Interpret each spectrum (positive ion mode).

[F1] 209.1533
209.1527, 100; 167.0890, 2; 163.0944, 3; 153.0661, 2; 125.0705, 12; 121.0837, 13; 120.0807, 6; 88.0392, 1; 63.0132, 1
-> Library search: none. No confident formula. Retention 4347 s.

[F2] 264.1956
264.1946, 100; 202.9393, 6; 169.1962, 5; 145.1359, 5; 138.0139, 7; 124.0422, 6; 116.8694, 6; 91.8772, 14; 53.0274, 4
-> Best ion formula, uncertain: C16H26NO2+. Retention 4116 s.

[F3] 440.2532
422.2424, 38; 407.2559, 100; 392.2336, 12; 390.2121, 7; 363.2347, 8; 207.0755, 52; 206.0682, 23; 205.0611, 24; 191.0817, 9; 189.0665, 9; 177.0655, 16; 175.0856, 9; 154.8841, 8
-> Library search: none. Formula candidates: C25H34N3O4+, score 0.76. If right, neutral C25H33N3O4, [M+H]+. Assuming C25H34N3O4+: fragment formulas: 422.2424 C25H32N3O3+, 392.2336 C24H30N3O2+, 207.0755 C10H11N2O3+, 205.0611 C10H9N2O3+, 191.0817 C10H11N2O2+, 189.0665 C10H9N2O2+, 177.0655 C9H9N2O2+, 175.0856 C10H11N2O+. Mass differences fit H2O to 422.2424. Retention 4241 s.

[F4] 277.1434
273.7238, 8; 217.1216, 100 C14H17O2+; 191.1056, 13 C12H15O2+; 57.0480, 6; 53.0728, 5
-> Likely formula C16H20O4 ([M+H]+, ion C16H21O4+). Confidence 0.80. Retention 4046 s.

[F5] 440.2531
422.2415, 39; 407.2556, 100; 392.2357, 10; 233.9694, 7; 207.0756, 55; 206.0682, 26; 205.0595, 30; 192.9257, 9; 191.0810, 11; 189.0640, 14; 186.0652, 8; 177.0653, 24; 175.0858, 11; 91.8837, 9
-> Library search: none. Formula candidates: C21H40NNaO5P+, score 0.13. Mass differences fit H2O to 422.2415. Retention 4219 s.

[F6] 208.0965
166.0857, 28 C9H12NO2+; 162.0905, 12 C10H12NO+; 143.9964, 2; 136.0757, 4; 135.0679, 2; 120.0806, 100 C8H10N+; 84.9604, 5
-> [M+H]+ of C11H13NO3; best candidate, uncertain: N-acetylphenylalanine, CC(=O)NC(Cc1ccccc1)C(=O)O. Likely class: Carboxylic acids and derivatives. Confidence 0.61. Retention 4267 s.
Possible structures for C11H13NO3 [M+H]+ (probability): N-acetylphenylalanine, CC(=O)NC(Cc1ccccc1)C(=O)O: 0.61; not listed: 0.39

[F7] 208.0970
166.0857, 27 C9H12NO2+; 162.0909, 12 C10H12NO+; 148.0749, 2; 136.0754, 4 C8H10NO+; 120.0806, 100 C8H10N+; 84.9601, 4
-> [M+H]+ of C11H13NO3; best candidate, uncertain: N-acetylphenylalanine, CC(=O)NC(Cc1ccccc1)C(=O)O. Confidence 0.61. Retention 4124 s.
Possible structures for C11H13NO3 [M+H]+ (probability): N-acetylphenylalanine, CC(=O)NC(Cc1ccccc1)C(=O)O: 0.61; not listed: 0.39

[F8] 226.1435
226.1431, 100 precursor; 223.7596, 6; 208.1321, 41 C12H18NO2+; 185.1284, 10; 138.0914, 16 C8H12NO+; 138.0558, 6; 133.0275, 6; 96.1290, 6; 86.0970, 7 C5H12N+; 65.9945, 6
-> Likely formula C12H19NO3 ([M+H]+, ion C12H20NO3+). This scan alone may not settle the call. Confidence 0.84. Retention 3976 s.

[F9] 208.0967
208.0960, 2 precursor; 166.0856, 34 C9H12NO2+; 162.1030, 2; 162.0909, 12 C10H12NO+; 136.0753, 4; 120.0807, 100 C8H10N+; 84.9602, 5
-> [M+H]+ of C11H13NO3; best candidate, uncertain: N-acetylphenylalanine, CC(=O)NC(Cc1ccccc1)C(=O)O. Confidence 0.61. Retention 4187 s.
Possible structures for C11H13NO3 [M+H]+ (probability): N-acetylphenylalanine, CC(=O)NC(Cc1ccccc1)C(=O)O: 0.61; not listed: 0.39

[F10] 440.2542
440.2534, 100 precursor; 422.2425, 11 C25H32N3O3+; 408.2261, 47 C24H30N3O3+; 390.2128, 8; 380.2306, 18 C23H30N3O2+; 373.2118, 12 C21H29N2O4+; 280.7498, 6; 273.1952, 20 C17H25N2O+; 235.9605, 7; 116.1276, 6; 110.8905, 6; 91.8829, 7; 75.9046, 6
-> Best ion formula, uncertain: C25H34N3O4+. This scan alone may not settle the call. Confidence 0.80. Retention 3938 s.

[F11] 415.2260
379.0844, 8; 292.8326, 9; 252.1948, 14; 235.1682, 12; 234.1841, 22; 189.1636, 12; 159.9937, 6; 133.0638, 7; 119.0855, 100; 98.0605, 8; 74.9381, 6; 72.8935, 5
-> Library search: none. Formula candidates: C20H35N2O5S+, score 0.18. Low-mass fragments fit 119.0855 C9H11+, 98.0605 C5H8NO+. Retention 3948 s.

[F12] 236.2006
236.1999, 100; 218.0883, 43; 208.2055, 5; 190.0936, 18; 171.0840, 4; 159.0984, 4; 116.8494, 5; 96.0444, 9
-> Best ion formula, uncertain: C15H26NO+. The call may need more than this one scan. Retention 4091 s.

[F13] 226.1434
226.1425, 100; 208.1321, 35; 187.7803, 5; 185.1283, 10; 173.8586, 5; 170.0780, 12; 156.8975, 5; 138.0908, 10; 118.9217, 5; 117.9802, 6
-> Likely formula C12H19NO3 ([M+H]+, ion C12H20NO3+). Retention 4059 s.

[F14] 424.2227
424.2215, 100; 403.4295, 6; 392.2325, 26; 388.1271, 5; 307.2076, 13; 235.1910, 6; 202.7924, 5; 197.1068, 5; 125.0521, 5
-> Likely formula C24H29N3O4 ([M+H]+, ion C24H30N3O4+). Retention 4171 s.

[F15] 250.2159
250.2156, 100 precursor; 232.1698, 6; 209.1528, 4; 209.1278, 3; 163.9509, 3; 153.0908, 7; 134.0600, 4; 122.0600, 7 C7H8NO+; 110.0599, 20 C6H8NO+; 96.0447, 10 C5H6NO+; 85.0652, 3 C5H9O+
-> Likely formula C16H27NO ([M+H]+, ion C16H28NO+). Confidence 0.88. Retention 4278 s.

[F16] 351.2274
291.1967, 4 C18H27O3+; 277.1784, 24 C17H25O3+; 276.1953, 10 C17H26NO2+; 259.1682, 100 C17H23O2+; 231.1737, 12 C16H23O+; 217.1586, 4; 213.1626, 3; 203.1783, 3; 203.1061, 4 C13H15O2+; 189.0901, 4; 175.1103, 3; 163.1115, 3; 133.1017, 3; 91.8768, 3
-> Best ion formula, uncertain: C19H31N2O4+. Confidence 0.85. Retention 3946 s.

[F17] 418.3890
418.3879, 100 precursor; 376.1141, 6; 356.3507, 40 C22H46NO2+; 312.3233, 12 C20H42NO+; 198.2325, 5; 137.0955, 6 C9H13O+
-> Best ion formula, uncertain: C24H52NO4+. Confidence 0.82. Retention 4117 s.

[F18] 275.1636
275.1623, 95 precursor; 265.1038, 8; 219.1017, 26 C13H15O3+; 191.1062, 8 C12H15O2+; 175.1112, 100 C12H15O+; 173.0961, 14 C12H13O+; 111.8787, 7; 107.1434, 6; 59.9687, 7; 57.0707, 60 C4H9+
-> Best ion formula, uncertain: C17H23O3+. Confidence 0.87. Retention 4302 s.

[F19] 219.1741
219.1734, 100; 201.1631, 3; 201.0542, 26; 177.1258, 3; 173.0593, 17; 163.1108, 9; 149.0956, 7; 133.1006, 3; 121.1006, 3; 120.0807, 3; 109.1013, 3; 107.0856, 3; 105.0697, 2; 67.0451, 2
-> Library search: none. No confident formula. Mass differences fit H2O to 201.1631, C3H6 to 177.1258, C4H8 to 163.1108. Low-mass fragments fit 133.1006 C10H13+, 121.1006 C9H13+, 109.1013 C8H13+, 107.0856 C8H11+, 105.0697 C8H9+. Retention 4151 s.

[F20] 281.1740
254.2034, 4; 179.1058, 55 C11H15O2+; 151.1102, 5 C10H15O+; 137.0954, 20 C9H13O+; 103.8954, 3; 71.0852, 3; 57.0707, 100 C4H9+
-> Likely formula C16H24O4 ([M+H]+, ion C16H25O4+). Confidence 0.85. Retention 4360 s.
Possible structures for C16H24O4 [M+H]+ (probability): CCC(C)C(=O)OC12CC3CC(C)(CC(C1)C(=O)O3)C2: 0.10; not listed: 0.90

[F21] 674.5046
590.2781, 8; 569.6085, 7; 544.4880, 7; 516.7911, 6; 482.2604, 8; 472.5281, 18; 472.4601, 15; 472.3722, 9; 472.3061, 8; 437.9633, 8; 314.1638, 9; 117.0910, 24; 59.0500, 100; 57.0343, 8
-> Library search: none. No confident formula. Low-mass fragments fit 59.0500 C3H7O+, 57.0343 C3H5O+. Retention 4129 s.

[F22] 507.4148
254.2105, 11 C15H28NO2+; 237.1841, 8 C15H25O2+; 236.1999, 100 C15H26NO+; 219.1735, 5 C15H23O+; 201.1630, 4 C15H21+; 177.1633, 2; 153.0904, 2; 138.0908, 11 C8H12NO+; 110.0600, 6 C6H8NO+; 83.0859, 2
-> Best ion formula, uncertain: C30H55N2O4+. Confidence 0.61. Retention 4213 s.

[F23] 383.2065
365.1940, 7 C20H29O6+; 323.1829, 10 C18H27O5+; 309.1329, 19 C16H21O6+; 267.1221, 34 C14H19O5+; 203.0916, 8 C9H15O5+; 163.1109, 37 C11H15O+; 161.0801, 100 C7H13O4+; 152.0295, 6; 149.0592, 32 C9H9O2+; 107.0493, 23 C7H7O+; 101.0599, 12 C5H9O2+; 96.8578, 6; 83.0495, 24 C5H7O+; 71.0496, 11 C4H7O+
-> Likely formula C20H30O7 ([M+H]+, ion C20H31O7+). Likely class: Benzene and substituted derivatives. Confidence 0.85. Retention 4323 s.
Possible structures for C20H30O7 [M+H]+ (probability): CC(=O)OCC(CO)(CO)COC(=O)CCc1ccc(O)c(C(C)(C)C)c1 (in silico): 0.14; not listed: 0.86

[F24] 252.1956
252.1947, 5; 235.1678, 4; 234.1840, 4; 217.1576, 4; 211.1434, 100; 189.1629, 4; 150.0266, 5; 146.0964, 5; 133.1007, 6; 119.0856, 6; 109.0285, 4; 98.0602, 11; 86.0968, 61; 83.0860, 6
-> Ion formula C15H26NO2+; adduct and structure open. Some main peaks are unassigned, so the spectrum may be mixed. Retention 4119 s.

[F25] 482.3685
472.5208, 14; 472.4561, 10; 472.3838, 11; 341.6962, 8; 326.0172, 8; 264.8376, 7; 175.1181, 7; 157.1216, 17 C9H17O2+; 115.0754, 14 C6H11O2+; 99.0804, 12 C6H11O+; 70.0739, 6; 59.0499, 23 C3H7O+; 57.0343, 100 C3H5O+; 50.9049, 5
-> Likely formula C24H48O8 ([M+NH4]+, ion C24H52NO8+). This scan alone may not settle the call. Confidence 0.82. Retention 3989 s.
Possible structures for C24H48O8 [M+NH4]+ (probability): C=CCOCC(C)OCC(C)OCC(C)OCC(C)OCC(C)OCC(C)OCC(C)O (in silico): 0.18; not listed: 0.82

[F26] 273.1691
228.9421, 7; 217.7800, 7; 210.1568, 7; 171.1011, 56 C9H15O3+; 159.1879, 6; 155.8224, 7; 115.0388, 100 C5H7O3+; 98.9926, 6; 69.0340, 32 C4H5O+; 65.0400, 6; 63.9411, 5; 59.0181, 6; 57.0707, 7 C4H9+
-> [M+H]+ of C14H24O5; best candidate, uncertain: dibutyl oxolane-2,5-dicarboxylate, CCCCOC(=O)C1CCC(C(=O)OCCCC)O1. Confidence 0.53. Retention 3980 s.
Possible structures for C14H24O5 [M+H]+ (probability): dibutyl oxolane-2,5-dicarboxylate, CCCCOC(=O)C1CCC(C(=O)OCCCC)O1: 0.53; bis(2-methylpropyl) oxolane-2,5-dicarboxylate, CC(C)COC(=O)C1CCC(C(=O)OCC(C)C)O1: 0.06; not listed: 0.41

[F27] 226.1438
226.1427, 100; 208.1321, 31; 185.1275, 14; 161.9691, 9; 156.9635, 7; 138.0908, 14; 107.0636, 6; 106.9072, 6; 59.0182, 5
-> Likely formula C12H19NO3 ([M+H]+, ion C12H20NO3+). Retention 3939 s.

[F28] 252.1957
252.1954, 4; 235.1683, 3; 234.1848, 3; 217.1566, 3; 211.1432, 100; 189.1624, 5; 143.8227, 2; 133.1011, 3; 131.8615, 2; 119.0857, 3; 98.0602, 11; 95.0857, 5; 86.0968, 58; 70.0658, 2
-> Ion formula C15H26NO2+; adduct and structure open. Some main peaks are unassigned, so the spectrum may be mixed. Retention 3915 s.

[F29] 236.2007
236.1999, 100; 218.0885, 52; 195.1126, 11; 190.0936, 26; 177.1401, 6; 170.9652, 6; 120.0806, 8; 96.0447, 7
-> Best ion formula, uncertain: C15H26NO+. This ion alone may not settle the call. Retention 4112 s.

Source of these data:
Organism or sample type: Streptomyces coelicolor
Acquired on: Diones UltiMate 3000
Preparation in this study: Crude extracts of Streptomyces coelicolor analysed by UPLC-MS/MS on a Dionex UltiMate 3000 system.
Dataset: Streptomyces data August 2019
